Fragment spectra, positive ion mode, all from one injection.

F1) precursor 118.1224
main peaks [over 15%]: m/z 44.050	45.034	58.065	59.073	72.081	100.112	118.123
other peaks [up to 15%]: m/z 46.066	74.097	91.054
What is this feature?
[M+H]+ of C6H15NO, probably N,N-Diethylethanolamine, CCN(CC)CCO. Likely class: Organonitrogen compounds. Elutes at 1187 s.
Candidates for C6H15NO [M+H]+, with the chance of each: N,N-Diethylethanolamine, CCN(CC)CCO 0.80; not listed 0.20
Annotated peaks: m/z 118.123 precursor; m/z 100.112 C6H14N+; m/z 74.097 C4H12N+; m/z 72.081 C4H10N+; m/z 58.065 C3H8N+; m/z 46.066 C2H8N+; m/z 45.034 C2H5O+; m/z 44.050 C2H6N+

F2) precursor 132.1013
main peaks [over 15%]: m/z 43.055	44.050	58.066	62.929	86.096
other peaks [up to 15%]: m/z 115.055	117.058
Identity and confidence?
[M+H]+ of C6H13NO2; a weak lead is Leucine, CC(C)CC(N)C(=O)O or something close to it. Likely class: Carboxylic acids and derivatives. Elutes at 1186 s.
Candidates for C6H13NO2 [M+H]+, with the chance of each: Leucine, CC(C)CC(N)C(=O)O 0.61; Isoleucine, CCC(C)C(N)C(=O)O 0.13; not listed 0.26
Annotated peaks: m/z 86.096 C5H12N+; m/z 58.066 C3H8N+; m/z 44.050 C2H6N+; m/z 43.055 C3H7+

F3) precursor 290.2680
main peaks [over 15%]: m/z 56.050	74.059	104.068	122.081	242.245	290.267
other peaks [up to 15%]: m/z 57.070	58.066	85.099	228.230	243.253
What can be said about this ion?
Ion formula C16H36NO3+; adduct and structure open. Likely class: Organonitrogen compounds. Elutes at 1147 s.
Annotated peaks: m/z 290.267 precursor; m/z 228.230 C14H30NO+; m/z 122.081 C4H12NO3+; m/z 74.059 C3H8NO+; m/z 58.066 C3H8N+; m/z 57.070 C4H9+; m/z 56.050 C3H6N+

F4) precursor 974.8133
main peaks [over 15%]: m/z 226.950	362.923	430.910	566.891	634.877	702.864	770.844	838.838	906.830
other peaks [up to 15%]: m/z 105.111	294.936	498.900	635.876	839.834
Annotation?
Likely salt cluster ion: C14H14O28Na15+. Elutes at 1116 s.

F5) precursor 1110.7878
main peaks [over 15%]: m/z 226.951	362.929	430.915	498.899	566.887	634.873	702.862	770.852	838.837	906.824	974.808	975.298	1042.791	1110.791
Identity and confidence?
Likely salt cluster ion: C16H12O28F6Na15+. Elutes at 1083 s.

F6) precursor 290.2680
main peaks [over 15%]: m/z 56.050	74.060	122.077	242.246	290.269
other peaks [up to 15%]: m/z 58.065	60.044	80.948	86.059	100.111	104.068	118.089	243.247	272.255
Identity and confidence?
[M+H]+ of C16H35NO3; a weak lead is N,N-bis(2-hydroxyethyl)dodecan-1-amine oxide, CCCCCCCCCCCC[N+]([O-])(CCO)CCO or something close to it. Likely class: Organonitrogen compounds. Elutes at 1192 s.
Candidates for C16H35NO3 [M+H]+, with the chance of each: N,N-bis(2-hydroxyethyl)dodecan-1-amine oxide, CCCCCCCCCCCC[N+]([O-])(CCO)CCO 0.30; not listed 0.70
Annotated peaks: m/z 290.269 precursor; m/z 242.246 C15H32NO+; m/z 100.111 C6H14N+; m/z 74.060 C3H8NO+; m/z 60.044 C2H6NO+; m/z 58.065 C3H8N+; m/z 56.050 C3H6N+

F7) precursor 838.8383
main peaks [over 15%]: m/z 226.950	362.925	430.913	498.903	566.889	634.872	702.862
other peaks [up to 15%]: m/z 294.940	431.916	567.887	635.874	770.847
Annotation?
Likely salt cluster ion: C12H8O20F6Na11+. Elutes at 1112 s.

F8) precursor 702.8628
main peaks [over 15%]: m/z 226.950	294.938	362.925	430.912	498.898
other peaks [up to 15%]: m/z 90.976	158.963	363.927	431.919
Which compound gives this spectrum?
Likely salt cluster ion: C10H10O20Na11+. Elutes at 1109 s.

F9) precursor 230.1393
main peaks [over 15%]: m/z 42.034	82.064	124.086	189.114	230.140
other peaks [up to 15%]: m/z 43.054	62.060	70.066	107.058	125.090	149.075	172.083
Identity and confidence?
Tentative composition C12H16N5+. Elutes at 1137 s.
Annotated peaks: m/z 230.140 precursor; m/z 189.114 C10H13N4+; m/z 124.086 C6H10N3+; m/z 82.064 C5H8N+; m/z 70.066 C4H8N+; m/z 43.054 C3H7+; m/z 42.034 C2H4N+

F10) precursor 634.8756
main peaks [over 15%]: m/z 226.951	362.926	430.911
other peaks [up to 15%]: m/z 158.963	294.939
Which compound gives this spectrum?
Reads as inorganic or metal-containing ion. Elutes at 1107 s.

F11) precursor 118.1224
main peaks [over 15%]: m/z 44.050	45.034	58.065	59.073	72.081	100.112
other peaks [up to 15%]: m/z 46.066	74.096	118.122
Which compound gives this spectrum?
[M+H]+ of C6H15NO, probably N,N-Diethylethanolamine, CCN(CC)CCO. Likely class: Organonitrogen compounds. Elutes at 1154 s.
Candidates for C6H15NO [M+H]+, with the chance of each: N,N-Diethylethanolamine, CCN(CC)CCO 0.80; not listed 0.20
Annotated peaks: m/z 118.122 precursor; m/z 100.112 C6H14N+; m/z 74.096 C4H12N+; m/z 72.081 C4H10N+; m/z 58.065 C3H8N+; m/z 46.066 C2H8N+; m/z 45.034 C2H5O+; m/z 44.050 C2H6N+

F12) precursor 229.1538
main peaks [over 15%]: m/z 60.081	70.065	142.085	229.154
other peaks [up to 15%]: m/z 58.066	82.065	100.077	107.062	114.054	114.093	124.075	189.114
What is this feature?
Tentatively Tmap, CC(C(=O)N1CCCC1C(=O)[O-])[N+](C)(C)C (C11H21N2O3, [M]+). Likely class: Carboxylic acids and derivatives. Elutes at 1175 s.
Candidates for C11H20N2O3 [M]+, with the chance of each: Tmap, CC(C(=O)N1CCCC1C(=O)[O-])[N+](C)(C)C 0.69; not listed 0.31
Annotated peaks: m/z 229.154 precursor; m/z 142.085 C7H12NO2+; m/z 124.075 C7H10NO+; m/z 114.054 C5H8NO2+; m/z 100.077 C5H10NO+; m/z 82.065 C5H8N+; m/z 70.065 C4H8N+; m/z 60.081 C3H10N+; m/z 58.066 C3H8N+

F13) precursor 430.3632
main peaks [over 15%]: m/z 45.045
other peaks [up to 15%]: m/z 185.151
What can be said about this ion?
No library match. Tentative formulas, best first: C23H48N3O4+, score 0.37. Elutes at 1161 s.

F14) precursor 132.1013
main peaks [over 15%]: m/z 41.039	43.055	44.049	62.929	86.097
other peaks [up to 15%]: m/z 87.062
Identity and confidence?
[M+H]+ of C6H13NO2; a weak lead is Leucine, CC(C)CC(N)C(=O)O or something close to it. Likely class: Carboxylic acids and derivatives. Elutes at 1145 s.
Candidates for C6H13NO2 [M+H]+, with the chance of each: Leucine, CC(C)CC(N)C(=O)O 0.62; Isoleucine, CCC(C)C(N)C(=O)O 0.13; not listed 0.25
Annotated peaks: m/z 86.097 C5H12N+; m/z 44.049 C2H6N+; m/z 43.055 C3H7+; m/z 41.039 C3H5+

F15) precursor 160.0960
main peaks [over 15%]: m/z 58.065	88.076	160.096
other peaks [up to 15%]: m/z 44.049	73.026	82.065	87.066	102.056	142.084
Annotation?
Tentatively Betonicine, C[N+]1(C)CC(O)CC1C(=O)[O-] (C7H13NO3, [M+H]+). Elutes at 1130 s.
Candidates for C7H13NO3 [M+H]+, with the chance of each: Betonicine, C[N+]1(C)CC(O)CC1C(=O)[O-] 0.68; not listed 0.32
Annotated peaks: m/z 160.096 precursor; m/z 102.056 C4H8NO2+; m/z 88.076 C4H10NO+; m/z 82.065 C5H8N+; m/z 58.065 C3H8N+; m/z 44.049 C2H6N+

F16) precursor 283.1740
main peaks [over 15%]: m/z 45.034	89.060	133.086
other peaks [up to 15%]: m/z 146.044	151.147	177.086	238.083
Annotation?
Tentatively Hexaethylene glycol, OCCOCCOCCOCCOCCOCCO (C12H26O7, [M+H]+). Likely class: Organooxygen compounds. Elutes at 1168 s.
Candidates for C12H26O7 [M+H]+, with the chance of each: Hexaethylene glycol, OCCOCCOCCOCCOCCOCCO 0.69; not listed 0.31
Annotated peaks: m/z 151.147 C11H19+; m/z 133.086 C6H13O3+; m/z 89.060 C4H9O2+; m/z 45.034 C2H5O+

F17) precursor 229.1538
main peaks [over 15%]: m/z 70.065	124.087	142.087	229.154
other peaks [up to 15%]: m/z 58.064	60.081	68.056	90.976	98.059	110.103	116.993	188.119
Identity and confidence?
Ion C11H21N2O3+, likely [M+H]+ of C11H20N2O3; structure open. Elutes at 1139 s.
Candidates for C11H20N2O3 [M+H]+, with the chance of each: CC(C)NC(=O)C1CCCN1C(=O)C(C)O 0.10; Tmap, CC(C(=O)N1CCCC1C(=O)[O-])[N+](C)(C)C 0.05; not listed 0.85
Annotated peaks: m/z 229.154 precursor; m/z 142.087 C7H12NO2+; m/z 98.059 C5H8NO+; m/z 70.065 C4H8N+; m/z 60.081 C3H10N+; m/z 58.064 C3H8N+

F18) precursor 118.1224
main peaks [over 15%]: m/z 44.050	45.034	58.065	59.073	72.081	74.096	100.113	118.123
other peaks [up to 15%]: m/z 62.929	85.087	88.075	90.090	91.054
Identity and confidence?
[M+H]+ of C6H15NO, probably N,N-Diethylethanolamine, CCN(CC)CCO. Likely class: Organonitrogen compounds. Elutes at 1119 s.
Candidates for C6H15NO [M+H]+, with the chance of each: N,N-Diethylethanolamine, CCN(CC)CCO 0.80; not listed 0.20
Annotated peaks: m/z 118.123 precursor; m/z 100.113 C6H14N+; m/z 90.090 C4H12NO+; m/z 88.075 C4H10NO+; m/z 74.096 C4H12N+; m/z 72.081 C4H10N+; m/z 58.065 C3H8N+; m/z 45.034 C2H5O+; m/z 44.050 C2H6N+

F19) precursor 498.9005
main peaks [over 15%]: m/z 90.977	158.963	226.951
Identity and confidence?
Reads as inorganic or metal-containing ion. Elutes at 1104 s.

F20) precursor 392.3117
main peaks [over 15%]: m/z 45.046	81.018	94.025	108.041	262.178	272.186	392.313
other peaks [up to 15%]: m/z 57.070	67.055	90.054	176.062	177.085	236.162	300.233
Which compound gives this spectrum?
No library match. Formula: undetermined. Low-mass fragments fit 90.054 C3H8NO2+, 67.055 C5H7+, 57.070 C4H9+. Elutes at 1176 s.

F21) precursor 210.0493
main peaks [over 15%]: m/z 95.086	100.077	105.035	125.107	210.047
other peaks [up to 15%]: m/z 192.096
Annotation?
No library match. Formula: undetermined. Elutes at 1166 s.

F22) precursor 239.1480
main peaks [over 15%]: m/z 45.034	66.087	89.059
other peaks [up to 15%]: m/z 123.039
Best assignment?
Tentatively pentaethylene glycol, OCCOCCOCCOCCOCCO (C10H22O6, [M+H]+). Likely class: Organooxygen compounds. A better scan would help confirm this. Elutes at 1145 s.
Candidates for C10H22O6 [M+H]+, with the chance of each: pentaethylene glycol, OCCOCCOCCOCCOCCO 0.61; not listed 0.39
Annotated peaks: m/z 89.059 C4H9O2+; m/z 45.034 C2H5O+

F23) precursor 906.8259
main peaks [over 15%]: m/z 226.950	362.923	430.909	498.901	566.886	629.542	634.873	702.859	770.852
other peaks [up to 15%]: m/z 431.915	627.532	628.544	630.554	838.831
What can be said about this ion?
Likely salt cluster ion: C13H13O26Na14+. Elutes at 1114 s.

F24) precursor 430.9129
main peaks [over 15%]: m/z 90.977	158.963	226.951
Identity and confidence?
Reads as inorganic or metal-containing ion. Elutes at 1100 s.

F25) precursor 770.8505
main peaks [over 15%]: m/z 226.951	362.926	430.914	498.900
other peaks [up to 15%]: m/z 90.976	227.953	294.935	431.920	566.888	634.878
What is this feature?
Likely salt cluster ion: C11H7O18F6Na10+. Elutes at 1110 s.

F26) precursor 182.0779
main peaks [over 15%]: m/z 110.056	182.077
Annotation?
Tentative composition C7H13NNaO3+. A better scan would help confirm this. Elutes at 1125 s.

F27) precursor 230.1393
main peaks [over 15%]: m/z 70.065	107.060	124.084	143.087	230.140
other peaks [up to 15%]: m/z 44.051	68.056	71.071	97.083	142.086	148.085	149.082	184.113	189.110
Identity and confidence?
Tentative composition C12H16N5+. A better scan would help confirm this. Elutes at 1172 s.

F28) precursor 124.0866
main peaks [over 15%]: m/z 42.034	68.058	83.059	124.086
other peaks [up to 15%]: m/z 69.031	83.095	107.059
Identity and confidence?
Ion C6H10N3+, likely [M+H]+ of C6H9N3; structure open. Elutes at 1108 s.
Candidates for C6H9N3 [M+H]+, with the chance of each: 2,4,6-trimethyl-1,3,5-triazine, Cc1nc(C)nc(C)n1 0.16; not listed 0.84
Annotated peaks: m/z 124.086 precursor; m/z 107.059 C6H7N2+; m/z 42.034 C2H4N+

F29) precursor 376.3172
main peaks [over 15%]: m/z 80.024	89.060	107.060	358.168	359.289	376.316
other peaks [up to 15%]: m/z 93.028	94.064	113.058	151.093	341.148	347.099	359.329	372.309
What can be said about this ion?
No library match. Tentative formulas, best first: C19H42N3O4+, score 0.67. Under C19H42N3O4+: assigned ions: 359.289 C19H39N2O4+, 107.060 C6H7N2+, 80.024 C3H2N3+. Neutral losses: NH3 to 359.289. Elutes at 1182 s.

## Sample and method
Species: Homo sapiens
Acquired on: 6545 Q-TOF LC/MS
Dose: 5 uL injection
Data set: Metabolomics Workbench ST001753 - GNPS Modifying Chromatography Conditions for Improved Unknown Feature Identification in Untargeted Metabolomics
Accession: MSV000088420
